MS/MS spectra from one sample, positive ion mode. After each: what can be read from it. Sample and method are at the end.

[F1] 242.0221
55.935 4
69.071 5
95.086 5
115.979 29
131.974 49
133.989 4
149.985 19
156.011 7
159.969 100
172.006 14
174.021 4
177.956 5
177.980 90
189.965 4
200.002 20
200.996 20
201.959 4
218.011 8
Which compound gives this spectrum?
Reads as inorganic or metal-containing ion. RT = 2.5 min

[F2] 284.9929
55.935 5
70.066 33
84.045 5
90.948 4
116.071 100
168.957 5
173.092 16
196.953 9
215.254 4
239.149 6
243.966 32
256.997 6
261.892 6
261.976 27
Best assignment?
By mass alone: 84.045 C4H6NO+, 70.066 C4H8N+. Commonly read as 70.066 (proline immonium), though other structures fit. RT = 2.5 min

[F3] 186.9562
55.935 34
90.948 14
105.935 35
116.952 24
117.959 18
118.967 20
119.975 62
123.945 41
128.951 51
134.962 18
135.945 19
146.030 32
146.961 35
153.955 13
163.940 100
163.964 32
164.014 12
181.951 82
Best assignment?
Reads as inorganic or metal-containing ion. RT = 2.5 min

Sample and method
The study covers: Maribacter ulvicola strain DSM 15366, Algoriphagus sp. PR1, Zobellia uliginosa, Labrenzia sp. 011
Study design: Marine bacteria were cultured in marine broth and extracted by solid-phase extraction with stepwise methanol elution (20, 50, 100%). The data are for metabolite profiling of the extracts, with no defined comparison.
Medium: marine broth
Extract: SPE with methanol steps (20, 50, 100%)
Title: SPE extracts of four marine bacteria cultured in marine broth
